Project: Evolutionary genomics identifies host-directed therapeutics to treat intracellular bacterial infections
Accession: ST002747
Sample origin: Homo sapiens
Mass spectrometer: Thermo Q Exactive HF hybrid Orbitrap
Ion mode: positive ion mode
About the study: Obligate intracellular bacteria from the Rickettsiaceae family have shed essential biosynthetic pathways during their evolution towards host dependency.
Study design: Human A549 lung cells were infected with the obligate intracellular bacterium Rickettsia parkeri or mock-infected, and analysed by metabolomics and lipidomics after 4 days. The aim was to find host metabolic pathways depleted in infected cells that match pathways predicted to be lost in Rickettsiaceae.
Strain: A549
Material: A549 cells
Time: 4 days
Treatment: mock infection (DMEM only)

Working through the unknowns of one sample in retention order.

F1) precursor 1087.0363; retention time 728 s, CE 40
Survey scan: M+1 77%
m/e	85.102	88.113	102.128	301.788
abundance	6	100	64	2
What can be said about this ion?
Fragments with one fitting formula: 102.128 C6H16N+, 88.113 C5H14N+, 85.102 C6H13+.

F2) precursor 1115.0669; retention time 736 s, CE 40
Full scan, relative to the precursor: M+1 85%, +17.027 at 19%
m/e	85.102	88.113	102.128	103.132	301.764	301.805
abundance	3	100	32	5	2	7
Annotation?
Fragments with one fitting formula: 102.128 C6H16N+, 88.113 C5H14N+.

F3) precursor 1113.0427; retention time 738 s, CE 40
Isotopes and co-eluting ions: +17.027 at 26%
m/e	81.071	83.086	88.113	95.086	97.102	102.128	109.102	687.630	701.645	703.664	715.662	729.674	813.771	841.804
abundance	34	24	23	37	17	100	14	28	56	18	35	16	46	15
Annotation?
Fragments with one fitting formula: 109.102 C8H13+, 102.128 C6H16N+, 97.102 C7H13+, 95.086 C7H11+, 88.113 C5H14N+, 83.086 C6H11+, 81.071 C6H9+.

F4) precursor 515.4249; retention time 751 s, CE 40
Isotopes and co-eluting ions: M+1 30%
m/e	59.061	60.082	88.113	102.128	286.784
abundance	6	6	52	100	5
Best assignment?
Fragments with one fitting formula: 102.128 C6H16N+, 88.113 C5H14N+, 60.082 C3H10N+.

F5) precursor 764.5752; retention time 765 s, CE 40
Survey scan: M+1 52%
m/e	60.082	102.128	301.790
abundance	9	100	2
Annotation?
Fragments with one fitting formula: 102.128 C6H16N+, 60.082 C3H10N+.

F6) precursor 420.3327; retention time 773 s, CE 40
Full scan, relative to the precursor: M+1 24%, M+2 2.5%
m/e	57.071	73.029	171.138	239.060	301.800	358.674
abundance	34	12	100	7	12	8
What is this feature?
Likely Triethylene glycol bis(2-ethylhexanoate), CCCCC(CC)C(=O)OCCOCCOCCOC(=O)C(CC)CCCC (C22H42O6, [M+NH4]+). (p = 0.84).
Possible structures for C22H42O6 [M+NH4]+ (probability): Triethylene glycol bis(2-ethylhexanoate), CCCCC(CC)C(=O)OCCOCCOCCOC(=O)C(CC)CCCC: 84% | other: 16%

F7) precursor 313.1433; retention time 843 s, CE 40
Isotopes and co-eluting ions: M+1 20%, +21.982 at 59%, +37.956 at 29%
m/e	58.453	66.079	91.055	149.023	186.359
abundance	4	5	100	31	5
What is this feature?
[M+H]+ of C19H20O4: Benzyl butyl phthalate, CCCCOC(=O)c1ccccc1C(=O)OCc1ccccc1, or an isomer much like it. Class: Benzene and substituted derivatives. (p = 0.90).
Possible structures for C19H20O4 [M+H]+ (probability): Benzyl butyl phthalate, CCCCOC(=O)c1ccccc1C(=O)OCc1ccccc1: 90% | other: 10%

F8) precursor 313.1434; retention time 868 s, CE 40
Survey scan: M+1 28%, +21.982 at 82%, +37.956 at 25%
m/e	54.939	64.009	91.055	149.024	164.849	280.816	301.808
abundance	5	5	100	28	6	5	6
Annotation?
Tentatively Benzyl butyl phthalate, CCCCOC(=O)c1ccccc1C(=O)OCc1ccccc1 or a related isomer (C19H20O4, [M+H]+). (p = 0.64).
Possible structures for C19H20O4 [M+H]+ (probability): Benzyl butyl phthalate, CCCCOC(=O)c1ccccc1C(=O)OCc1ccccc1: 64% | other: 36%

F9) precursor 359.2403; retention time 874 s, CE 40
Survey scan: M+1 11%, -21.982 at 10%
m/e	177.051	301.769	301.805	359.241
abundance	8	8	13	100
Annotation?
Ion formula C17H36NaO6+; adduct and structure open. Another ion of the same compound would help confirm this.

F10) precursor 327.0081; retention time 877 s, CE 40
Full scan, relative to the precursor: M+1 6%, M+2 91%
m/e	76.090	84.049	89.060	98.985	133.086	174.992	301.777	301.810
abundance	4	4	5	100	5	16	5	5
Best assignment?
Ion formula C9H19Cl3O4P+; adduct and structure open.
